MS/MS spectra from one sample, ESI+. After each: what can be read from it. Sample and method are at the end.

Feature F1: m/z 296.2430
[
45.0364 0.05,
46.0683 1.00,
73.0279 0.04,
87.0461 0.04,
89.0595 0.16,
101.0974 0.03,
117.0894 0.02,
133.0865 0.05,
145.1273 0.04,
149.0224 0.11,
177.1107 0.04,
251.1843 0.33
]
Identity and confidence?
Losses from the precursor: C2H7N to 251.1843. Low-mass fragments fit 89.0595 C4H9O2+. Commonly read as 89.0595 (polyethylene glycol unit), though other structures fit. Formula: undetermined. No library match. Retention 3.8 min.

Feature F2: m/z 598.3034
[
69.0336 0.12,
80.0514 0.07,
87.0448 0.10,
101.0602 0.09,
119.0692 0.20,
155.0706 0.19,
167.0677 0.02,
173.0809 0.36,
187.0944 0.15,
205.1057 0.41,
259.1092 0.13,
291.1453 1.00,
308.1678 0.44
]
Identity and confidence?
C26H48NO14+; most likely C13H22O7 as [2M+NH4]+. No structure assigned. Another ion of the same compound would help confirm this. (p = 0.84). Retention 3.7 min.
Fragment ions: m/z 69.0336 C4H5O+; m/z 87.0448 C4H7O2+; m/z 101.0602 C5H9O2+; m/z 119.0692 C5H11O3+; m/z 155.0706 C8H11O3+; m/z 173.0809 C8H13O4+; m/z 205.1057 C9H17O5+; m/z 291.1453 C13H23O7+; m/z 308.1678 C13H26NO7+

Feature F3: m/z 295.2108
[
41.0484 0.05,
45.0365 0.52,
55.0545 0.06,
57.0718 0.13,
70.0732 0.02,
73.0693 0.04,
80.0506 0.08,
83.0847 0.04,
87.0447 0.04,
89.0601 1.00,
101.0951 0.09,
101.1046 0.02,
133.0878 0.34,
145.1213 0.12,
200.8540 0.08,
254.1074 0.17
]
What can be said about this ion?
Ion formula C14H31O6+; adduct and structure open. A better scan would help confirm this. Some main peaks are unassigned, so the spectrum may be mixed. Retention 3.8 min.

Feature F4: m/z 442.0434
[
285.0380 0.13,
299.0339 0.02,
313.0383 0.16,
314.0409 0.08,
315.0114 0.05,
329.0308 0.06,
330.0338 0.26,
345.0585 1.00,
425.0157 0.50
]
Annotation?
[M+NH4]+ of C17H12O11S; a weak lead is COc1cc2c(=O)oc3c(OC)c(OS(=O)(=O)O)cc4c(=O)oc(c1OC)c2c34 or something close to it. (p = 0.52). Retention 3.7 min.
Fragment ions: m/z 285.0380 C15H9O6+; m/z 313.0383 C13H13O7S+; m/z 345.0585 C17H13O8+; m/z 425.0157 C17H13O11S+
Possible structures for C17H12O11S [M+NH4]+ (probability): COc1cc2c(=O)oc3c(OC)c(OS(=O)(=O)O)cc4c(=O)oc(c1OC)c2c34 41%; none of these 59%

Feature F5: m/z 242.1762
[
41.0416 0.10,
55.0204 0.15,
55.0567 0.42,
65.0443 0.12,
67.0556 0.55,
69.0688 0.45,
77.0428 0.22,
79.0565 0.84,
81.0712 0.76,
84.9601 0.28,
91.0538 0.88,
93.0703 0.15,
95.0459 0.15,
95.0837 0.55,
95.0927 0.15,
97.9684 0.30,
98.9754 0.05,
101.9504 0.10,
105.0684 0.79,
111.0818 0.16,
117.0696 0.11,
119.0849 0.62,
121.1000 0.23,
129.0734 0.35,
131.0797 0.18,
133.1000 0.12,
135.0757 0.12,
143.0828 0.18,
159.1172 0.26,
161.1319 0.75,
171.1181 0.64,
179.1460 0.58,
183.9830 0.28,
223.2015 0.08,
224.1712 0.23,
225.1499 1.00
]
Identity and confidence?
Ion formula probably C13H24NO3+. (p = 0.83). Retention 3.9 min.
Fragment ions: m/z 67.0556 C5H7+; m/z 69.0688 C5H9+; m/z 81.0712 C6H9+; m/z 91.0538 C7H7+; m/z 93.0703 C7H9+; m/z 111.0818 C7H11O+; m/z 117.0696 C9H9+; m/z 119.0849 C9H11+; m/z 121.1000 C9H13+; m/z 133.1000 C10H13+; m/z 159.1172 C12H15+; m/z 161.1319 C12H17+; m/z 171.1181 C13H15+; m/z 225.1499 C13H21O3+

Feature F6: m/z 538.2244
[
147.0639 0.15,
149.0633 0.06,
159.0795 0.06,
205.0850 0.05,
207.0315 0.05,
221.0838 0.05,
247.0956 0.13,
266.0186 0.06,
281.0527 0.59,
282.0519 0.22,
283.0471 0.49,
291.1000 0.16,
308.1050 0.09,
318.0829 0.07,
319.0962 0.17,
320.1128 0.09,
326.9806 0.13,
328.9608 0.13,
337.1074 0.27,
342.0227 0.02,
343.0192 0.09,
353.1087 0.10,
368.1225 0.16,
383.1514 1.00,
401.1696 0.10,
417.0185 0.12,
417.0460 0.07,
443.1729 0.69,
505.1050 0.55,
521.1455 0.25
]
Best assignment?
Ion formula probably C26H36NO11+. A better scan would help confirm this. Retention 3.7 min.

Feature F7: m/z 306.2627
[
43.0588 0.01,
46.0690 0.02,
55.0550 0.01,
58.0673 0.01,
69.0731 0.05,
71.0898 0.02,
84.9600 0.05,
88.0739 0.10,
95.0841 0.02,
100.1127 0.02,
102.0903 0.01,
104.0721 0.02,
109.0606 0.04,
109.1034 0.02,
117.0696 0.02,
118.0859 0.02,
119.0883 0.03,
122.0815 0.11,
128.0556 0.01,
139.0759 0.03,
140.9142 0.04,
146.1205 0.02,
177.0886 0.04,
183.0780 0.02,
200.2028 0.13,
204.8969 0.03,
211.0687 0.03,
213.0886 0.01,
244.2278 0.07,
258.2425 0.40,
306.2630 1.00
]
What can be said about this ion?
Low-mass fragments fit 122.0815 C4H12NO3+, 118.0859 C5H12NO2+, 100.1127 C6H14N+. Candidate ion formulas, none certain: C16H36NO4+ (49% of fragment height). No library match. Retention 3.8 min.

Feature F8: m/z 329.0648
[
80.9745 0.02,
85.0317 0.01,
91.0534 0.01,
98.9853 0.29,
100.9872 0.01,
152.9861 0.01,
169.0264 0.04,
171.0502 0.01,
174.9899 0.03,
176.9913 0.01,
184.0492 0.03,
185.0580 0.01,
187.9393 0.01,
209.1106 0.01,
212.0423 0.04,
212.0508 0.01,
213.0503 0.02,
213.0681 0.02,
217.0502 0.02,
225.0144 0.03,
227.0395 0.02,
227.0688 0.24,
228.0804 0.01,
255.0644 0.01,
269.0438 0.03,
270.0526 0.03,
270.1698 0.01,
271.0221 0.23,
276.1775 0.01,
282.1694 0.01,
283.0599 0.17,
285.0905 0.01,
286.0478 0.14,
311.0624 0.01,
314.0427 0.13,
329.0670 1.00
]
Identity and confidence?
C17H13O7+; most likely C17H12O7 as [M+H]+. No structure assigned. (p = 0.77). Retention 3.7 min.
Fragment ions: m/z 217.0502 C12H9O4+; m/z 227.0688 C14H11O3+; m/z 269.0438 C15H9O5+; m/z 283.0599 C16H11O5+; m/z 329.0670 precursor
Possible structures for C17H12O7 [M+H]+ (probability): Aflatoxin Q1, COc1cc2c(c3oc(=O)c4c(c13)C(O)CC4=O)C1C=COC1O2 10%; Aflatoxin M1, COc1cc2c(c3oc(=O)c4c(c13)CCC4=O)C1(O)C=COC1O2 7%; aflatoxin G1, COc1cc2c(c3oc(=O)c4c(c13)CCOC4=O)C1C=COC1O2 5%; none of these 78%

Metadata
Source given for the study: unidentified soil organisms
Acquired on: TripleTOF 5600
Method: positive mode, TripleTOF 5600
Material: soil
Title: Nitrogen deposition soil samples
Tags: untargeted soil metabolomics
